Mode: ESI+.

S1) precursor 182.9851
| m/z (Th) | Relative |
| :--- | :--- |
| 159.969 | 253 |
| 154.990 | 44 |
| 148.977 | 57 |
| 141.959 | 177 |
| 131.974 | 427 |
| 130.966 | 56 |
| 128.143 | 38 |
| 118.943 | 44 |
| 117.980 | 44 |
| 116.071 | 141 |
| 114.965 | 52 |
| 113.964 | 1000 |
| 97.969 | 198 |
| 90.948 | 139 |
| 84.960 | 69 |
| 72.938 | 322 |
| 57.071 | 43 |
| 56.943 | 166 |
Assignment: Likely inorganic or metal-containing ion. (p = 0.80). RT = 8.1 min

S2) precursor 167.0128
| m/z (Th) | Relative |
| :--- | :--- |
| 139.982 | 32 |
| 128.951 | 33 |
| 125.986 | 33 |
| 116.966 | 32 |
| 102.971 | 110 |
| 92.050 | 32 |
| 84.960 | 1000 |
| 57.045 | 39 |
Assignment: Likely inorganic or metal-containing ion. (p = 0.80). RT = 8.1 min

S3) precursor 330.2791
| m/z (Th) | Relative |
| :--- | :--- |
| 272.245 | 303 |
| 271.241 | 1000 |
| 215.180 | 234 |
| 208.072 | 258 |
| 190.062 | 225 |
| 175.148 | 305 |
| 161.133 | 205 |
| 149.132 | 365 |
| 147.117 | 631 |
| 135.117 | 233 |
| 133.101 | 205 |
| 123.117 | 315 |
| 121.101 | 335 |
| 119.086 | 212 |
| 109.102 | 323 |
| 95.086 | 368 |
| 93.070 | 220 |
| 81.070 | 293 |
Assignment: The ion is C22H36NO+. Class: Prenol lipids. (p = 0.97). RT = 8.1 min.
Annotated peaks: 81.070 C6H9+; 93.070 C7H9+; 95.086 C7H11+; 109.102 C8H13+; 119.086 C9H11+; 123.117 C9H15+; 135.117 C10H15+; 147.117 C11H15+; 149.132 C11H17+; 161.133 C12H17+; 175.148 C13H19+; 215.180 C16H23+

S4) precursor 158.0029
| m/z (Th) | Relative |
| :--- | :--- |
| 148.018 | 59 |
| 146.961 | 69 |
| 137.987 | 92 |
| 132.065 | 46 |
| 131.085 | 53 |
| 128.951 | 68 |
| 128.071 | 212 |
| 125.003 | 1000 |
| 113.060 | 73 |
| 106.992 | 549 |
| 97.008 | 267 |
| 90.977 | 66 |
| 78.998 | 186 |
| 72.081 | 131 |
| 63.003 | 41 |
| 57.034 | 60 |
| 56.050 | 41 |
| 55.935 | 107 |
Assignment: No confident match or formula. RT = 8.1 min

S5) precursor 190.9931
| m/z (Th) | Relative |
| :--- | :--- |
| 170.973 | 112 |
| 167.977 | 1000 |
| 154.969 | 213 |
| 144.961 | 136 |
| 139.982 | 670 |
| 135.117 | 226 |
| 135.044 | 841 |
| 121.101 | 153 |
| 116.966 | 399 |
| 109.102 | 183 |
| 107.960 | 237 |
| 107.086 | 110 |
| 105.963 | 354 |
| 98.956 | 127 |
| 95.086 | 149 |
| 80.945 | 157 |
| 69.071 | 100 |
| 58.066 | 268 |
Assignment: Likely inorganic or metal-containing ion. (p = 0.80). RT = 8.1 min

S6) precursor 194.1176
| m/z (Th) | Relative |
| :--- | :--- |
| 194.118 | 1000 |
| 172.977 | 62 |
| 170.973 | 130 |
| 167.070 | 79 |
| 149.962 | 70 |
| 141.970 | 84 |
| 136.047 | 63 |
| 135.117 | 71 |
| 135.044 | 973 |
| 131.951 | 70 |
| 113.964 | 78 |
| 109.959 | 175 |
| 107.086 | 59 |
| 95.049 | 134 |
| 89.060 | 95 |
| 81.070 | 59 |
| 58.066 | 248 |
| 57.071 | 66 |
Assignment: C11H16NO2+; most likely C11H15NO2 as [M+H]+. No structure assigned. (p = 0.84). RT = 8.1 min.
Annotated peaks: 57.071 C4H9+; 58.066 C3H8N+; 81.070 C6H9+; 95.049 C6H7O+; 107.086 C8H11+; 135.044 C8H7O2+; 135.117 C10H15+; 194.118 precursor

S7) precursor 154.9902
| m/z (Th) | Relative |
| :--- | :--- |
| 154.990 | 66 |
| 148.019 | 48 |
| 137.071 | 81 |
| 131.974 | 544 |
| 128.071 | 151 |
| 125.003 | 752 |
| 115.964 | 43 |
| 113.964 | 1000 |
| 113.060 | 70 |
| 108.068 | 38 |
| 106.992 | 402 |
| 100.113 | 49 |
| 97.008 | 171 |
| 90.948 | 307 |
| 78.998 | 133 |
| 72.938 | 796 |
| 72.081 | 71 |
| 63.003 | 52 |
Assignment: Likely iron adduct ion: FeC4H7N2O+. (p = 0.90). RT = 8.2 min

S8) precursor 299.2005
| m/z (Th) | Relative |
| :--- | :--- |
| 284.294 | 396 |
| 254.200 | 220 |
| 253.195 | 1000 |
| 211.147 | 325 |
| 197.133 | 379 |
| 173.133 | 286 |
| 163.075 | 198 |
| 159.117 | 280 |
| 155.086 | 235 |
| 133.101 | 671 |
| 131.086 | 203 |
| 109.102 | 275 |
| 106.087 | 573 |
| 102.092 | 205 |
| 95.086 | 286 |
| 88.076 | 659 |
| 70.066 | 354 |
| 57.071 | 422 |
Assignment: Neutral losses: CH2O2 to 253.195. By mass alone: 173.133 C13H17+, 155.086 C12H11+, 131.086 C10H11+, 109.102 C8H13+, 106.087 C4H12NO2+, 95.086 C7H11+, 88.076 C4H10NO+, 70.066 C4H8N+. Commonly read as 70.066 (proline immonium), though other structures fit. RT = 8.2 min

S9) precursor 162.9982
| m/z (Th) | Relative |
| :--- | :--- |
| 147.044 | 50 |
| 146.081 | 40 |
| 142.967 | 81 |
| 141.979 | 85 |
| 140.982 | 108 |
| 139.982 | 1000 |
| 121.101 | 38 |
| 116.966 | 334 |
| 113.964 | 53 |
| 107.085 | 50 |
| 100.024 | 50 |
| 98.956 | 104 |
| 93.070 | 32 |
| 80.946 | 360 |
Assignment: Likely inorganic or metal-containing ion. (p = 0.80). RT = 8.2 min

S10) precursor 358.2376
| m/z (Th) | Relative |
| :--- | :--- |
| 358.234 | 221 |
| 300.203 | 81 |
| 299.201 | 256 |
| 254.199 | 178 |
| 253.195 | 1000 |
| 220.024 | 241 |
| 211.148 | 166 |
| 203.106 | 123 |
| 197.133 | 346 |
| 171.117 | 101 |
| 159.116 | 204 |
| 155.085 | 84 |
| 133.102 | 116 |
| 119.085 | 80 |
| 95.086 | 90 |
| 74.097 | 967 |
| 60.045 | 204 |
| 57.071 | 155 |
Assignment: C22H32NO3+; most likely C22H31NO3 as [M+H]+. No structure assigned. (p = 0.83). RT = 8.2 min.
Candidates for C22H31NO3 [M+H]+, with the chance of each: 12% CC(=O)NC1CC2C(C)(C(=O)O)CCCC2(C)c2ccc(C(C)C)cc21 (in silico); 88% something else
Annotated peaks: 57.071 C4H9+; 60.045 C2H6NO+; 74.097 C4H12N+; 95.086 C7H11+; 119.085 C9H11+; 155.085 C12H11+; 171.117 C13H15+; 197.133 C15H17+; 211.148 C16H19+; 253.195 C19H25+; 299.201 C20H27O2+

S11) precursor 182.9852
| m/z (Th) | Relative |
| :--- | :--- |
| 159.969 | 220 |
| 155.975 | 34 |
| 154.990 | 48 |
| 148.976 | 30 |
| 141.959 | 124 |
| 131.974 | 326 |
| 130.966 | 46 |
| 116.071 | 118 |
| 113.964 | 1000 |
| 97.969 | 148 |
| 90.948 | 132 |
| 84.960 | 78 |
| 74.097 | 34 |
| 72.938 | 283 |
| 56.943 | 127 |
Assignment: Likely inorganic or metal-containing ion. (p = 0.80). RT = 8.2 min

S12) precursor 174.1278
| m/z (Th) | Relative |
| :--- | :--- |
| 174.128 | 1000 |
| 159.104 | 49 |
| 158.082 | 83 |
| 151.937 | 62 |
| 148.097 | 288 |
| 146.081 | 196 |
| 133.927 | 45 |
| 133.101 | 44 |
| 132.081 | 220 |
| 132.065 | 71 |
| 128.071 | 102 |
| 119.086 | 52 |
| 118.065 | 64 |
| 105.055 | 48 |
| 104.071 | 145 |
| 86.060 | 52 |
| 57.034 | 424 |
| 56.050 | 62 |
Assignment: Ion formula probably C12H16N+. RT = 8.2 min

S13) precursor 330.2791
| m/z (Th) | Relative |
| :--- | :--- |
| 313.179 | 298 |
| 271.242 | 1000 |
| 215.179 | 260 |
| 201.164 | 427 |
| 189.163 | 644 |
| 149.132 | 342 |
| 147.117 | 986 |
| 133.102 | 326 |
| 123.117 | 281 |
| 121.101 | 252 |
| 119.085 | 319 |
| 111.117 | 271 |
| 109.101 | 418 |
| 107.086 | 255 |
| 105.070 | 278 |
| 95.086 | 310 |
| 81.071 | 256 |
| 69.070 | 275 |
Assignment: The ion is C22H36NO+. (p = 0.97). RT = 8.2 min.
Annotated peaks: 69.070 C5H9+; 81.071 C6H9+; 95.086 C7H11+; 105.070 C8H9+; 107.086 C8H11+; 109.101 C8H13+; 111.117 C8H15+; 119.085 C9H11+; 123.117 C9H15+; 147.117 C11H15+; 149.132 C11H17+; 189.163 C14H21+; 201.164 C15H21+; 215.179 C16H23+

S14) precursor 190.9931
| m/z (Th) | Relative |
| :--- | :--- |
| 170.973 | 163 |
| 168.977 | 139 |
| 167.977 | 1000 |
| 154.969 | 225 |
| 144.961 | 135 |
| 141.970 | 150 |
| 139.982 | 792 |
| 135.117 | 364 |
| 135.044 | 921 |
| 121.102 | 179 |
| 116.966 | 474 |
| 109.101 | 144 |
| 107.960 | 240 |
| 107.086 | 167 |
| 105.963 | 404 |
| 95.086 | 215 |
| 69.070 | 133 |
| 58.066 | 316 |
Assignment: Likely inorganic or metal-containing ion. (p = 0.80). RT = 8.2 min

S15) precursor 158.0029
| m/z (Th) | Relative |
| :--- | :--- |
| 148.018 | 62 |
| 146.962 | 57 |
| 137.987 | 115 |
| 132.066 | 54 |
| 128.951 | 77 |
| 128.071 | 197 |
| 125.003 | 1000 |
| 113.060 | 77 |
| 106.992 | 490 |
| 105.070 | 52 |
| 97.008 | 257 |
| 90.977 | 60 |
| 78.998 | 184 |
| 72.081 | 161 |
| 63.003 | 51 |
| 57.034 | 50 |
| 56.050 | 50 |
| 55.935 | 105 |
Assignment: Unassigned. RT = 8.2 min

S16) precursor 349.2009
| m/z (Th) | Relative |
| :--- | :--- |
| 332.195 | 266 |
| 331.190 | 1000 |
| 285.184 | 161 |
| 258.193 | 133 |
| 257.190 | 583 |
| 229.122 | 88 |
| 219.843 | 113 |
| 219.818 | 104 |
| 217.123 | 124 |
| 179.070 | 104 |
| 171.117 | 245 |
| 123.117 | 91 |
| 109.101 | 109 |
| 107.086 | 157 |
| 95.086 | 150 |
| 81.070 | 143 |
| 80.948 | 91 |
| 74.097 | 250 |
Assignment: C20H29O5+; most likely C20H28O5 as [M+H]+. No structure assigned. RT = 8.2 min

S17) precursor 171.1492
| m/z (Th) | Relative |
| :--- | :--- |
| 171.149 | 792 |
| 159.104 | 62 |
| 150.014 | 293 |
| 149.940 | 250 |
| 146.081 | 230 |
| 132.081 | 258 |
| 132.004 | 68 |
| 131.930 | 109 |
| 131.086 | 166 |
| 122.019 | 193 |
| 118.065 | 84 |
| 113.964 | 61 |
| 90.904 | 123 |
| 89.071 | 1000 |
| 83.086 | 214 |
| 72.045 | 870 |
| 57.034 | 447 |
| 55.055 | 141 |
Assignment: C9H19N2O+; most likely C9H18N2O as [M+H]+. No structure assigned. (p = 0.71). RT = 8.3 min.
Annotated peaks: 55.055 C4H7+; 57.034 C3H5O+; 72.045 C3H6NO+; 83.086 C6H11+; 89.071 C3H9N2O+; 171.149 precursor

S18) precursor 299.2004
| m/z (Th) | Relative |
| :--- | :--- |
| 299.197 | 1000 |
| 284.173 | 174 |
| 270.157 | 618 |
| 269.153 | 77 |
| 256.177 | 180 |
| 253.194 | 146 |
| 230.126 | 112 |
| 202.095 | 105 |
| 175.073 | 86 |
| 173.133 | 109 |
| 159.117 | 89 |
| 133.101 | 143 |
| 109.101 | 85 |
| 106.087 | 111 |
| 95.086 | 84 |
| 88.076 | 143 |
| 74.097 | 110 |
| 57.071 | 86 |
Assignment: By mass alone: 173.133 C13H17+, 159.117 C12H15+, 109.101 C8H13+, 106.087 C4H12NO2+, 95.086 C7H11+, 88.076 C4H10NO+. RT = 8.3 min

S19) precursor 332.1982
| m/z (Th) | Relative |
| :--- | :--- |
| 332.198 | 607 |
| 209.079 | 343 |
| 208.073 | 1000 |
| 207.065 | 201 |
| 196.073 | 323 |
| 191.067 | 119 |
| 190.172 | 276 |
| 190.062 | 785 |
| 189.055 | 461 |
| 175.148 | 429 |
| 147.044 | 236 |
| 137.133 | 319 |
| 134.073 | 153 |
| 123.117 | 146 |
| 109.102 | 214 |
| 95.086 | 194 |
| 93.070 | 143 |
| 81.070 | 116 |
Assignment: Ion formula probably C18H31KNO2+. This ion alone may not settle the call. (p = 0.74). RT = 8.3 min.
Annotated peaks: 81.070 C6H9+; 93.070 C7H9+; 95.086 C7H11+; 109.102 C8H13+; 123.117 C9H15+; 134.073 C9H10O+•; 137.133 C10H17+; 175.148 C13H19+; 189.055 C9H12KNO+•; 190.172 C14H22+•; 196.073 C8H15KNO2+; 332.198 precursor

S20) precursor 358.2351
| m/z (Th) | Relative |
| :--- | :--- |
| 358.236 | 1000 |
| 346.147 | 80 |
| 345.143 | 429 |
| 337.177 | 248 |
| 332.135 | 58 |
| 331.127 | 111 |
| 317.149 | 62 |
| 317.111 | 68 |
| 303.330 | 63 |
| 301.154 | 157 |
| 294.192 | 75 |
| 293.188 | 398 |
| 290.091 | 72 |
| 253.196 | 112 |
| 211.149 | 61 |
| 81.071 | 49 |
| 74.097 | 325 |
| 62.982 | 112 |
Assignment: The ion is C20H33NNaO3+. This ion alone may not settle the call. RT = 8.3 min

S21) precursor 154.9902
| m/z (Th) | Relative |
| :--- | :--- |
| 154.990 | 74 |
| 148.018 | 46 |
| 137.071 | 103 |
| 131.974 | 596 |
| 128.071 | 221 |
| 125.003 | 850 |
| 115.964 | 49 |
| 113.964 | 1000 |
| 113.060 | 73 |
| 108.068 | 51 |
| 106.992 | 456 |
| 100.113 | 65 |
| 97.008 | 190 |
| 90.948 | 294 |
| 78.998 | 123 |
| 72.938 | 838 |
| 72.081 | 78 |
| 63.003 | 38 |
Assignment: Likely iron adduct ion: FeC4H7N2O+. (p = 0.90). RT = 8.3 min

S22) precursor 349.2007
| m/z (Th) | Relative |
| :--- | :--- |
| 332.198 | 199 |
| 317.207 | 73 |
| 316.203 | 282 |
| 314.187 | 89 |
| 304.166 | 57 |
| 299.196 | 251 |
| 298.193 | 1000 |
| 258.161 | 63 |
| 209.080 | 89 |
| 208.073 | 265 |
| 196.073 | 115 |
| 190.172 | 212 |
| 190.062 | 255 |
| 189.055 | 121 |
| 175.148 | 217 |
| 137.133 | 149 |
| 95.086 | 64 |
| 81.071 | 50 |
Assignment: C20H29O5+; most likely C20H28O5 as [M+H]+. No structure assigned. RT = 8.3 min

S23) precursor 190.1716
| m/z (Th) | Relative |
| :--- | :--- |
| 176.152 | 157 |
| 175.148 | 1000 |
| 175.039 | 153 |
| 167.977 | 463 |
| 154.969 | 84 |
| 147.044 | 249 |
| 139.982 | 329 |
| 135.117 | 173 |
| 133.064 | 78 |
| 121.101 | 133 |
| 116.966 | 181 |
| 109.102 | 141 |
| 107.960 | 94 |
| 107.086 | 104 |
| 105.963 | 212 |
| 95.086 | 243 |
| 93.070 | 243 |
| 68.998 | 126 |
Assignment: By mass alone: 135.117 C10H15+. RT = 8.4 min

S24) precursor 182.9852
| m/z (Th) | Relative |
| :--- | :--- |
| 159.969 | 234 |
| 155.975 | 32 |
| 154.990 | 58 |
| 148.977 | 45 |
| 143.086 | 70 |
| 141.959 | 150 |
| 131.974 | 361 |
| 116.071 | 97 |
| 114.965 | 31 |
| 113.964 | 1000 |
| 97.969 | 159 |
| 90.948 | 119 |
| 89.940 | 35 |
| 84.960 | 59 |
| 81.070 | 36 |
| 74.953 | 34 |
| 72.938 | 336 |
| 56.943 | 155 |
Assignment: Likely inorganic or metal-containing ion. (p = 0.80). RT = 8.4 min

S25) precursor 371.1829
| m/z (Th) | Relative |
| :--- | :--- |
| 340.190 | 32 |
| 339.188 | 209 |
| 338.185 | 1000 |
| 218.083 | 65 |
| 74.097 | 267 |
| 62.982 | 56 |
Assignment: The ion is C20H28NaO5+. This ion alone may not settle the call. RT = 8.4 min

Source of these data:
Source given for the study: environmental samples
Mass spectrometer: Q Exactive HF
Preparation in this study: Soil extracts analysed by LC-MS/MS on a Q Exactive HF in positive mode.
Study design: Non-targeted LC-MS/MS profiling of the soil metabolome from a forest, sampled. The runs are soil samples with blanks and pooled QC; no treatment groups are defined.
Setting: forest
Method: positive mode LC-MS/MS, Q Exactive HF
Material: forest soil
Title: Tuebingen Forest Soil Meta-Metabolome
Keywords: Soil, Meta-Metabolome
Accession: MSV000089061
